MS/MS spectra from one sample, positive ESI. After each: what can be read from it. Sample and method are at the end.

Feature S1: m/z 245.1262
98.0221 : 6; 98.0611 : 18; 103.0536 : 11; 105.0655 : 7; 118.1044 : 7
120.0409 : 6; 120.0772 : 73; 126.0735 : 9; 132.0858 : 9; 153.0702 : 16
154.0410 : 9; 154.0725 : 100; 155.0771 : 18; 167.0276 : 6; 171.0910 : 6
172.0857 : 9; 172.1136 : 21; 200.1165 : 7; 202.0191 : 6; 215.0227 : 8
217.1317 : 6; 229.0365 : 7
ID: Composition C14H17N2O2+; not identified further. This scan alone may not settle the call. It comes off at 185 s.

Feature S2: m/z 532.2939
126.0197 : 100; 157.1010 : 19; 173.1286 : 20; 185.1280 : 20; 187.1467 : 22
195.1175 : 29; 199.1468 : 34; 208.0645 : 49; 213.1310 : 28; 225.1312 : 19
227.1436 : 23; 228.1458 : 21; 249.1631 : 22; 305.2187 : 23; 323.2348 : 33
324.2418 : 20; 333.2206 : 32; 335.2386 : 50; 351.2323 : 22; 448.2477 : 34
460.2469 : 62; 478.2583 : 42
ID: Likely formula C26H45NO8S ([M+H]+, ion C26H46NO8S+). Estimated probability 0.94. It comes off at 213 s.
Assigned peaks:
  157.1010 C12H13+
  187.1467 C14H19+
  199.1468 C15H19+
  208.0645 C7H14NO4S+
  213.1310 C12H21OS+
  249.1631 C19H21+
  323.2348 C23H31O+
  448.2477 C25H38NO4S+ (loss of CH8O4)
  478.2583 C26H40NO5S+ (loss of 3 H2O)
Candidates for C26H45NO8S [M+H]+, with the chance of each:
  0.14 CC(CCC(=O)NCCS(=O)(=O)O)C1CCC2(O)C3C(O)CC4CC(O)CC(O)C4(C)C3CCC12C
  0.07 CC(CCC(=O)NCCS(=O)(=O)O)C1CCC2C3C(O)C(O)C4CC(O)CCC4(C)C3CCC12CO (in silico)
  0.04 CC(CCC(=O)NCCS(=O)(=O)O)C1CCC2C3C(O)CC4C(O)C(O)CCC4(C)C3CC(O)C12C
  0.03 CC(CCC(=O)NCCS(=O)(=O)O)C1CCC2C3C(O)CC4CC(O)CCC4(CO)C3CC(O)C12C (in silico)
  0.72 not listed

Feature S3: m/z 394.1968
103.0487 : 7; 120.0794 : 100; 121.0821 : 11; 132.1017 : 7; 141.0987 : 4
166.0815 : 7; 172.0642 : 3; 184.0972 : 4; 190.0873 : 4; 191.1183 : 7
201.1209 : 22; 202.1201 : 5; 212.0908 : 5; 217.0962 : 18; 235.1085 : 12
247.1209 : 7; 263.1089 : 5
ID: Likely formula C19H27N3O6 ([M+H]+, ion C19H28N3O6+). Estimated probability 0.91. It comes off at 217 s.
Assigned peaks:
  103.0487 C3H7N2O2+
  120.0794 C8H10N+
  132.1017 C6H14NO2+
  166.0815 C4H12N3O4+
  191.1183 C11H15N2O+
  201.1209 C9H17N2O3+
  202.1201 C13H16NO+
  212.0908 C10H14NO4+
  217.0962 C12H13N2O2+
  235.1085 C12H15N2O3+
  247.1209 C17H15N2+
Candidates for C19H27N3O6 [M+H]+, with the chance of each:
  0.19 Phe-Asp-Ile, CCC(C)C(NC(=O)C(CC(=O)O)NC(=O)C(N)Cc1ccccc1)C(=O)O
  0.13 Phe-Asp-Leu, CC(C)CC(NC(=O)C(CC(=O)O)NC(=O)C(N)Cc1ccccc1)C(=O)O
  0.68 not listed

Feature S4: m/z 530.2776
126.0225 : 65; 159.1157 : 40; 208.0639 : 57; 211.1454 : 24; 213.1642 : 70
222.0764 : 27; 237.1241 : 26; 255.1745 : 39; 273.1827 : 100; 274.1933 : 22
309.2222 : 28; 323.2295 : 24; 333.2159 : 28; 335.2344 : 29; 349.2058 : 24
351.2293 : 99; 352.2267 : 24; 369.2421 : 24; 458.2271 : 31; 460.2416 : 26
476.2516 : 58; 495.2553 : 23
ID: Composition C26H44NO8S+; not identified further. This scan alone may not settle the call. Estimated probability 0.94. It comes off at 220 s.
Assigned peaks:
  126.0225 C2H8NO3S+
  159.1157 C12H15+
  208.0639 C7H14NO4S+
  211.1454 C16H19+
  213.1642 C16H21+
  273.1827 C18H25O2+
  309.2222 C19H33OS+
  335.2344 C24H31O+
  351.2293 C24H31O2+

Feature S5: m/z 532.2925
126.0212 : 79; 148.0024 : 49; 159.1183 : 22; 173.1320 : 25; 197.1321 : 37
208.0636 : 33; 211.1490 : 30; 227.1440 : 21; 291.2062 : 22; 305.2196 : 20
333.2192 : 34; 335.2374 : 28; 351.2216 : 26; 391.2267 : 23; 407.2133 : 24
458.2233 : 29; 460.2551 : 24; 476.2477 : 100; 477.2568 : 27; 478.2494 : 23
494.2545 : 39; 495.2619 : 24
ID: Best ion formula, uncertain: C26H46NO8S+. Estimated probability 0.63. It comes off at 223 s.
Assigned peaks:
  126.0212 C2H8NO3S+
  159.1183 C9H19S+
  173.1320 C13H17+
  197.1321 C15H17+
  208.0636 C7H14NO4S+
  333.2192 C24H29O+
  391.2267 C23H35O3S+
Candidates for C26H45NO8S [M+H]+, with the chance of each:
  0.07 CC(CCC(=O)NCCS(=O)(=O)O)C1CCC2C3C(O)CC4C(O)C(O)CCC4(C)C3CC(O)C12C
  0.06 CCC12CCC(O)CC1C(O)C(O)C1C3CCC(C(C)CCC(=O)NCCS(=O)(=O)O)C3C(O)CC12
  0.06 CC(CCC(=O)NCCS(=O)(=O)O)C1CCC2(O)C3C(O)CC4CC(O)CC(O)C4(C)C3CCC12C
  0.04 CC(CCC(=O)NCCS(=O)(=O)O)C1CCC2C3C(O)C(O)C4CC(O)CCC4(C)C3CC(O)C12C (in silico)
  0.77 not listed

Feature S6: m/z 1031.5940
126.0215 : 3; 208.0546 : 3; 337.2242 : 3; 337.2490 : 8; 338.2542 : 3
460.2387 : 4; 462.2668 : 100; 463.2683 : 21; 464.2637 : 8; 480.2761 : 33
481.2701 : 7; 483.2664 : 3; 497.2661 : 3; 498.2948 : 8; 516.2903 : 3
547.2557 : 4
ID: Composition C52H91N2O14S2+; not identified further. This scan alone may not settle the call. Estimated probability 0.97. It comes off at 226 s.
Candidates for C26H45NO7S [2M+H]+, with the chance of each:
  0.12 Taurocholic acid, CC(CCC(=O)NCCS(=O)(=O)O)C1CCC2C3C(O)CC4CC(O)CCC4(C)C3CC(O)C12C
  0.03 taurohyocholic acid, CC(CCC(=O)NCCS(=O)(=O)O)C1CCC2C3C(O)C(O)C4CC(O)CCC4(C)C3CCC12C
  0.85 not listed

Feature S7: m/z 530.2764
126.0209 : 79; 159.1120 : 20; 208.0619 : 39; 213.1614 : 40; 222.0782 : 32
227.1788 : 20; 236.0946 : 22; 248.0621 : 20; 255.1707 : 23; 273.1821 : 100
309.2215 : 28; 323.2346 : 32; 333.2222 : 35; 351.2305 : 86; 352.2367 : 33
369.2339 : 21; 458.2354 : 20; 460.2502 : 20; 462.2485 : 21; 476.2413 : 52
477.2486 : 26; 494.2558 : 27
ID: Likely formula C26H43NO8S ([M+H]+, ion C26H44NO8S+). Estimated probability 0.72. It comes off at 229 s.
Assigned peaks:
  126.0209 C2H8NO3S+
  208.0619 C7H14NO4S+
  213.1614 C16H21+
  222.0782 C8H16NO4S+
  227.1788 C17H23+
  236.0946 C9H18NO4S+
  273.1821 C18H25O2+
  309.2215 C19H33OS+
  323.2346 C23H31O+
  458.2354 C26H36NO4S+ (loss of H8O4)
  477.2486 C23H41O8S+ (loss of C3H3N)
  494.2558 C26H40NO6S+ (loss of 2 H2O)

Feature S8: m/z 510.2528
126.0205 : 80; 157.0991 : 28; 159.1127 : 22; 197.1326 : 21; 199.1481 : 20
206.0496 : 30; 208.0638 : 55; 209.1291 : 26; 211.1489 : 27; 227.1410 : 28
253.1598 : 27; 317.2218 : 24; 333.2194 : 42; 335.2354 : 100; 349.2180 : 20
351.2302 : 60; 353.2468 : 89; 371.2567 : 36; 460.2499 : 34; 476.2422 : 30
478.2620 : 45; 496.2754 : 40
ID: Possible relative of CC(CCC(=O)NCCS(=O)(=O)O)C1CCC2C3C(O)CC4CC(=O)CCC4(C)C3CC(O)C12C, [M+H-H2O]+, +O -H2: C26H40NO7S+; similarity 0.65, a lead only. It comes off at 240 s.

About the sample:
Source given for the study: animalia
Acquired on: maXis
Preparation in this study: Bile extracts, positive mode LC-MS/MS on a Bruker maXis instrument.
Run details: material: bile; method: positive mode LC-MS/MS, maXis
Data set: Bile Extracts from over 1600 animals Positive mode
